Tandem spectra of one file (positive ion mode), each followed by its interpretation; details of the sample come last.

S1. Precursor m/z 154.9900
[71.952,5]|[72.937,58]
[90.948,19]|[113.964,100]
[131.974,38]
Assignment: Likely inorganic or metal-containing ion. Confidence 0.80. RT 4.2 min.

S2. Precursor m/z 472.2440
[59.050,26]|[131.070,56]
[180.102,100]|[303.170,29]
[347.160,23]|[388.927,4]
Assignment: Ion formula probably C25H34N3O6+. A better scan would help confirm this. Confidence 0.84. RT 3.8 min.

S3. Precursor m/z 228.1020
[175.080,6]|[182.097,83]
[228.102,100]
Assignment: Neutral losses: CH2O2 to 182.097. Likely formula C14H13NO2 ([M+H]+, ion C14H14NO2+). A better scan would help confirm this. Confidence 0.77. RT 3.7 min.

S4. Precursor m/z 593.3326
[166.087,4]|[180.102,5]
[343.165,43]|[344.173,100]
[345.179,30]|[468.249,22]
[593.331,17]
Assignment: Likely formula C33H44N4O6 ([M+H]+, ion C33H45N4O6+). Class: Tetrapyrroles and derivatives. Confidence 0.73. RT 3.8 min.
Ranked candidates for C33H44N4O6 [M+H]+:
  CCC1=C(C)C(Cc2[nH]c(C=C3N=C(CC4NC(=O)C(C)C4CC)C(C)=C3CCC(=O)O)c(CCC(=O)O)c2C)NC1=O (in silico) (0.16)
  not listed (0.84)

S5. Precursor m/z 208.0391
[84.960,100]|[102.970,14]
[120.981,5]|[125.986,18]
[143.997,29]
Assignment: Likely calcium adduct ion: CaC7H10N3O2+. Confidence 0.80. RT 3.8 min.

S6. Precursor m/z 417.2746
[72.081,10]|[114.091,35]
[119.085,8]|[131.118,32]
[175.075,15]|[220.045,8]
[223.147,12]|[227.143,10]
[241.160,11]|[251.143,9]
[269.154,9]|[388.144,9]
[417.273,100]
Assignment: Ion formula probably C24H37N2O4+. Confidence 0.57. RT 4.1 min.
Ranked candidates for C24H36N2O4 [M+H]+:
  CC(C)C(=O)C(CN)NC(=O)C(CC(=O)C1CCCC(c2ccccc2)C1)C(C)O (0.29)
  not listed (0.71)

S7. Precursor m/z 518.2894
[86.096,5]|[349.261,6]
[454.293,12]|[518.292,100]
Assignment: Ion formula probably C27H45NNaO5S+. A better scan would help confirm this. Confidence 0.69. RT 4.0 min.

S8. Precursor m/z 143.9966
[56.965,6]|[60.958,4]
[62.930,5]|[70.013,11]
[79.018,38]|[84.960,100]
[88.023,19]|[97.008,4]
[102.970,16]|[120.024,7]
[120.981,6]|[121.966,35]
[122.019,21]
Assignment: Likely inorganic or metal-containing ion. A better scan would help confirm this. Confidence 0.78. RT 4.1 min.

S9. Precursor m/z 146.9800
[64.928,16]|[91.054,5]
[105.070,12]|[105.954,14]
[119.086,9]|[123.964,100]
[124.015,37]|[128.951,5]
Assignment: Likely inorganic or metal-containing ion. A better scan would help confirm this. Confidence 0.78. RT 4.2 min.

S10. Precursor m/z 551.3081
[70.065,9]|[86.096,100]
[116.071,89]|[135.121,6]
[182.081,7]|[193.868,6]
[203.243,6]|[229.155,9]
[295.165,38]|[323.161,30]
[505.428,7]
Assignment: Small ions: 116.071 C5H10NO2+, 86.096 C5H12N+, 70.065 C4H8N+. Often a marker: 86.096 (leucine or isoleucine immonium); isomers are possible. RT 4.0 min.

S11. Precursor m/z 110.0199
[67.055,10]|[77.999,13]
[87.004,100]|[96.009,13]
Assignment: Likely magnesium adduct ion: MgC2H4N3O+. A better scan would help confirm this. Confidence 0.90. RT 3.9 min.

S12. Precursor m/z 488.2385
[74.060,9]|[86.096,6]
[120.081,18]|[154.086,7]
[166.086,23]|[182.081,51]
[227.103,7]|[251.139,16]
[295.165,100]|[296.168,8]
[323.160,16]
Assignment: Small ions: 120.081 C8H10N+, 86.096 C5H12N+, 74.060 C3H8NO+. Often a marker: 120.081 (phenylalanine immonium); isomers are possible. Ranked ion formulas (unconfirmed): C25H34N3O7+, score 0.17. RT 4.2 min.

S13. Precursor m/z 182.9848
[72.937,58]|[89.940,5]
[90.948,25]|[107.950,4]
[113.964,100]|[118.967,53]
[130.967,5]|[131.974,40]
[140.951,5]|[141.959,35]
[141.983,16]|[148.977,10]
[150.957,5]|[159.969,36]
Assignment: Likely inorganic or metal-containing ion. Confidence 0.80. RT 4.2 min.

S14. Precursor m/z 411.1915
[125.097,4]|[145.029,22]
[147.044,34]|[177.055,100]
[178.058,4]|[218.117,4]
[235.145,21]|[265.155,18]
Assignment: [M+H]+ of C23H26N2O5, probably COc1cc(C=CC(=O)NCCCCNC(=O)C=Cc2ccc(O)cc2)ccc1O. Confidence 0.71. RT 3.7 min.
Ranked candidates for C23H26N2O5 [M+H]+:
  COc1cc(C=CC(=O)NCCCCNC(=O)C=Cc2ccc(O)cc2)ccc1O (0.71)
  Coumaroyl feruloylputrescine, COc1cc(C=CC(=O)N(CCCCN)C(=O)C=Cc2ccc(O)cc2)ccc1O (0.04)
  not listed (0.25)

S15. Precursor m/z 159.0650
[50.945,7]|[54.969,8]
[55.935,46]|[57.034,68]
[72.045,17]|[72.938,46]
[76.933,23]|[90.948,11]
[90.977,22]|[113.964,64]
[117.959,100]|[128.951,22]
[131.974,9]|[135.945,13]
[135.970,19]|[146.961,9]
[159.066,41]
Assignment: Ion formula probably C7H11O4+. A better scan would help confirm this. RT 3.8 min.

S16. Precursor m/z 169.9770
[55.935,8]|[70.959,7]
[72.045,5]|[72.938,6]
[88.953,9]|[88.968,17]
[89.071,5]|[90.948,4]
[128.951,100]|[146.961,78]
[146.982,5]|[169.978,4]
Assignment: Likely inorganic or metal-containing ion. Confidence 0.80. RT 3.9 min.

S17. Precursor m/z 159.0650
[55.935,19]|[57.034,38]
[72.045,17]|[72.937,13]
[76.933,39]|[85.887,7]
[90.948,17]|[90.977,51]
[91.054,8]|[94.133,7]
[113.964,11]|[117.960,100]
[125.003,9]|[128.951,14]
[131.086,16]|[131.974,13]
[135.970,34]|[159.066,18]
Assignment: Ion formula probably C7H11O4+. A better scan would help confirm this. RT 4.3 min.

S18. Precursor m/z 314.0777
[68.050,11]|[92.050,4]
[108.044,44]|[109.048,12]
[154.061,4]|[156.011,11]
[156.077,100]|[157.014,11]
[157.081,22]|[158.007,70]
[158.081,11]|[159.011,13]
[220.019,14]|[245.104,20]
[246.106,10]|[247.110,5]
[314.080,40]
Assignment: Small ions: 158.081 C7H12NO3+, 68.050 C4H6N+. RT 3.7 min.

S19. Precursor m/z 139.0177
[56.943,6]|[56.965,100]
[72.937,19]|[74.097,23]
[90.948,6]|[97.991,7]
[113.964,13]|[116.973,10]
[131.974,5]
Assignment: Likely inorganic or metal-containing ion. Confidence 0.80. RT 4.0 min.

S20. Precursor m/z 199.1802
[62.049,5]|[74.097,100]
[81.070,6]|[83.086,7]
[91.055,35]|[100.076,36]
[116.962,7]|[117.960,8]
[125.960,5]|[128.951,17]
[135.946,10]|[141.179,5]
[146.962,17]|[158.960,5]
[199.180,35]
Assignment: Likely formula C11H22N2O ([M+H]+, ion C11H23N2O+). Class: Organic carbonic acids and derivatives. A better scan would help confirm this. Confidence 0.72. RT 3.7 min.
Ranked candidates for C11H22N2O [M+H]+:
  3-cyclohexyl-1,1-diethylurea, CCN(CC)C(=O)NC1CCCCC1 (0.24)
  not listed (0.76)

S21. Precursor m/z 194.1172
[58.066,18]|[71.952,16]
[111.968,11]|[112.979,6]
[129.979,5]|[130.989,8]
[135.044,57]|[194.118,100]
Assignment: Neutral losses: C3H9N to 135.044. Likely formula C11H16NO2 ([M]+, ion C11H16NO2+). Confidence 0.81. RT 3.7 min.
Ranked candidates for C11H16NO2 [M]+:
  (4-carboxyphenyl)methyl-trimethylazanium, C[N+](C)(C)Cc1ccc(C(=O)O)cc1 (0.48)
  (3-carboxyphenyl)methyl-trimethylazanium, C[N+](C)(C)Cc1cccc(C(=O)O)c1 (0.03)
  not listed (0.49)

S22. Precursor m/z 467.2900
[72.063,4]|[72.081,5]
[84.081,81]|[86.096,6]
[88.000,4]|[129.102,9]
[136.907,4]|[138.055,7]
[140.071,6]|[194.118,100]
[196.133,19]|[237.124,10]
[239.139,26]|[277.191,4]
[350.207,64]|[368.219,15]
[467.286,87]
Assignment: Small ions: 138.055 C7H8NO2+, 86.096 C5H12N+, 84.081 C5H10N+. Often a marker: 84.081 (lysine or pipecolate immonium); isomers are possible. RT 3.7 min.

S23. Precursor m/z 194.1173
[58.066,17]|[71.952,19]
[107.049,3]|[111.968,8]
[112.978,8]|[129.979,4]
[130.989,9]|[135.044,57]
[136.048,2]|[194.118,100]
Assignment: Neutral losses: C3H9N to 135.044. Likely formula C11H16NO2 ([M]+, ion C11H16NO2+). Confidence 0.81. RT 4.2 min.
Ranked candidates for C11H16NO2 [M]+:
  (4-carboxyphenyl)methyl-trimethylazanium, C[N+](C)(C)Cc1ccc(C(=O)O)cc1 (0.48)
  (3-carboxyphenyl)methyl-trimethylazanium, C[N+](C)(C)Cc1cccc(C(=O)O)c1 (0.03)
  not listed (0.49)

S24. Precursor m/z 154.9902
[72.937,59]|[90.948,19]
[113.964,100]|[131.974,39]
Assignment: Likely inorganic or metal-containing ion. Confidence 0.80. RT 3.7 min.

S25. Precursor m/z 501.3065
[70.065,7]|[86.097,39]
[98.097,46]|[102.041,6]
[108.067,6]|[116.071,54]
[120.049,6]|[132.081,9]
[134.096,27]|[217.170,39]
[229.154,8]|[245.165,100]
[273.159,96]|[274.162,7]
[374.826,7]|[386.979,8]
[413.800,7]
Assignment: Small ions: 134.096 C9H12N+, 132.081 C9H10N+, 116.071 C5H10NO2+, 98.097 C6H12N+, 86.097 C5H12N+. Often a marker: 86.097 (leucine or isoleucine immonium); isomers are possible. Ranked ion formulas (unconfirmed): C27H41N4O5+, score 0.20. RT 4.0 min.

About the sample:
Organism or sample type: Rattus norvegicus
MS platform: Q Exactive
Preparation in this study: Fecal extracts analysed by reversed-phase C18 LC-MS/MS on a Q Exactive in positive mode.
Treatment: prebiotic diet
Material: feces
Dataset: ONR Primary - Rat - fecal
Accession: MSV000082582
